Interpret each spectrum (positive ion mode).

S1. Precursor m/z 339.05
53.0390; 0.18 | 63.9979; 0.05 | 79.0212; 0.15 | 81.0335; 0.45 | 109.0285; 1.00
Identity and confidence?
Low-mass fragments fit 109.0285 C6H5O2+, 81.0335 C5H5O+, 53.0390 C4H5+. Observed at 1060 s.

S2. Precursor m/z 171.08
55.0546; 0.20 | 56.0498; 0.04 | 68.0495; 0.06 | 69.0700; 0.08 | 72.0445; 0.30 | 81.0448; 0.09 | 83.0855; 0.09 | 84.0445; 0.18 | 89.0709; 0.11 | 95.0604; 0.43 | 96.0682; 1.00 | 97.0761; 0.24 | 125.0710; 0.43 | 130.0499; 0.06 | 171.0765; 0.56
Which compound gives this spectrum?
Low-mass fragments fit 69.0700 C5H9+, 55.0546 C4H7+. Observed at 1048 s.

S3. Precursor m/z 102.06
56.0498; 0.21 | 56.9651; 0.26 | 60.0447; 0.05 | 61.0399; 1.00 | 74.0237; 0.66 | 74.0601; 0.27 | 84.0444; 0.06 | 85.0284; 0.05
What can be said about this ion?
No annotation. Observed at 1056 s.

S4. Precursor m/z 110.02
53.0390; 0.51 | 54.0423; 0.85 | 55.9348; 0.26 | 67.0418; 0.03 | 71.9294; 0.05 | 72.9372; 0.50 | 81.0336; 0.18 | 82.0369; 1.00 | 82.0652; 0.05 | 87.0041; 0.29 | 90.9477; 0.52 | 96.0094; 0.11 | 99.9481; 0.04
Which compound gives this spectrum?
Reads as inorganic or metal-containing ion. This scan alone may not settle the call. Observed at 1055 s.

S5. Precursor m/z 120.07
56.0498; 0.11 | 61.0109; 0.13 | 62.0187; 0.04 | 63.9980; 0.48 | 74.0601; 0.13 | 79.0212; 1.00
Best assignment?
No confident match or formula. Observed at 1052 s.

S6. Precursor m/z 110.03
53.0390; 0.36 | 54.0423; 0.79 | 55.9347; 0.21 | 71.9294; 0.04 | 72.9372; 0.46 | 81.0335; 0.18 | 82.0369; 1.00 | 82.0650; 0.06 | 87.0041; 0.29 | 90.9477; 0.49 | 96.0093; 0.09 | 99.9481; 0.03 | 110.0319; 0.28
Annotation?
Unknown. Observed at 1061 s.

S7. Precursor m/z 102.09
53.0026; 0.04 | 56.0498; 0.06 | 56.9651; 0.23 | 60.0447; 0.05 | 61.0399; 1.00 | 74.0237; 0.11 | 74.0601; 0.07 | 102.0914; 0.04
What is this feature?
Low-mass fragments fit 74.0601 C3H8NO+, 60.0447 C2H6NO+, 56.0498 C3H6N+. Observed at 1046 s.

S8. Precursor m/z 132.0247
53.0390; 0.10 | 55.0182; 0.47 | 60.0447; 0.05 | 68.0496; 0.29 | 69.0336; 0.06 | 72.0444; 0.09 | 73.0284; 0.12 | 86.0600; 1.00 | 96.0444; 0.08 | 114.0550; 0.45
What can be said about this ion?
Low-mass fragments fit 73.0284 C3H5O2+, 69.0336 C4H5O+, 55.0182 C3H3O+, 53.0390 C4H5+. Observed at 1052 s.

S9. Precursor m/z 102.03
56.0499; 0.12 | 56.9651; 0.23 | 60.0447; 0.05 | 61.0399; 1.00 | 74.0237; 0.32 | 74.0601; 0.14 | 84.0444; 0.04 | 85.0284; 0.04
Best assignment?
Low-mass fragments fit 74.0237 C2H4NO2+. Observed at 1054 s.

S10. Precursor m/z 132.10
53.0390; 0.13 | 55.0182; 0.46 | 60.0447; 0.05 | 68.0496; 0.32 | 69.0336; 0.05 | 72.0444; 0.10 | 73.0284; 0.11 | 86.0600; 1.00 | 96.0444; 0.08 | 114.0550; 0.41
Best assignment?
Low-mass fragments fit 86.0600 C4H8NO+, 73.0284 C3H5O2+, 72.0444 C3H6NO+, 60.0447 C2H6NO+. Observed at 1049 s.

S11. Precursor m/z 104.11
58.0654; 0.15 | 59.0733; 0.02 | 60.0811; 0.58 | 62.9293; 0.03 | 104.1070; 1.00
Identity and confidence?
Unknown. Observed at 1058 s.

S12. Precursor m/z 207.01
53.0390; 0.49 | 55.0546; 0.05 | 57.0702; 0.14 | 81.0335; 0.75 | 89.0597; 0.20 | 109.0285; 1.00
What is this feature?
Low-mass fragments fit 109.0285 C6H5O2+, 81.0335 C5H5O+, 53.0390 C4H5+. Observed at 1056 s.

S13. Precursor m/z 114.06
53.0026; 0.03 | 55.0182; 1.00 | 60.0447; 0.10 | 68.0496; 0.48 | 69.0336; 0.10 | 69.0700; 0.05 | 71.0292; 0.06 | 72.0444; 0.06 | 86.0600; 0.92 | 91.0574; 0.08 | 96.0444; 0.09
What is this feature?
No confident match or formula. Observed at 1061 s.

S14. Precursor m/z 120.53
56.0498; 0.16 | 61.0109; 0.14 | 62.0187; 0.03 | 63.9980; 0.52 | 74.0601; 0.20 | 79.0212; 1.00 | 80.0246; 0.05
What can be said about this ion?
No confident match or formula. Observed at 1047 s.

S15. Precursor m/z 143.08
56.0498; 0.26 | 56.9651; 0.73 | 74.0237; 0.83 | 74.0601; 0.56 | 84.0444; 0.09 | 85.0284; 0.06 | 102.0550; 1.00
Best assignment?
Low-mass fragments fit 102.0550 C4H8NO2+, 85.0284 C4H5O2+, 84.0444 C4H6NO+, 74.0601 C3H8NO+, 74.0237 C2H4NO2+, 56.0498 C3H6N+. Observed at 1062 s.

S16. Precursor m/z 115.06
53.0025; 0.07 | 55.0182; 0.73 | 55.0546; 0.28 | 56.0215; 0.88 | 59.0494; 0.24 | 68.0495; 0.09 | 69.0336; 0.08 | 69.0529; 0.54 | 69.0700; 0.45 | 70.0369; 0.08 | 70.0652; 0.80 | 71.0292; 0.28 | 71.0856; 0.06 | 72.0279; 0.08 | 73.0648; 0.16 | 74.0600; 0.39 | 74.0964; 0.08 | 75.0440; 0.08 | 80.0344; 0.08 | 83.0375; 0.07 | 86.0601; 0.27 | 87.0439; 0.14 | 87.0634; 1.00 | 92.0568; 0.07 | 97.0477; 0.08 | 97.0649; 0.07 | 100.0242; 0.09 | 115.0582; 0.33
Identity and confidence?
No confident match or formula. Observed at 1061 s.

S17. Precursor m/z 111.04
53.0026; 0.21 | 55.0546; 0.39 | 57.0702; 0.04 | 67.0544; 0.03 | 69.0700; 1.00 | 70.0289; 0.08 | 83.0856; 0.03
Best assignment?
No confident match or formula. Observed at 1058 s.

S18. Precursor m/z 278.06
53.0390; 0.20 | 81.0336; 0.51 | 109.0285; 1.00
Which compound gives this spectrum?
Low-mass fragments fit 109.0285 C6H5O2+, 81.0336 C5H5O+, 53.0390 C4H5+. Observed at 1057 s.

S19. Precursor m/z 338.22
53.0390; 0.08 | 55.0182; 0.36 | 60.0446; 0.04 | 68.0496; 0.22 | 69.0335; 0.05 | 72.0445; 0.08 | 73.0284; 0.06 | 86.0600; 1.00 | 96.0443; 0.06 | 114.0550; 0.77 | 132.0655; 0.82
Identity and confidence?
Low-mass fragments fit 132.0655 C5H10NO3+, 114.0550 C5H8NO2+, 96.0443 C5H6NO+, 86.0600 C4H8NO+, 73.0284 C3H5O2+, 72.0445 C3H6NO+, 68.0496 C4H6N+, 55.0182 C3H3O+, 53.0390 C4H5+. Observed at 1047 s.

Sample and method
Acquired on: Q Exactive
Sample metadata: material: metabolite standard mixture 3 (sugars, organic acids, phosphates, nucleotides); run type: standard; method: MS/MS fragmentation, positive mode
Dataset: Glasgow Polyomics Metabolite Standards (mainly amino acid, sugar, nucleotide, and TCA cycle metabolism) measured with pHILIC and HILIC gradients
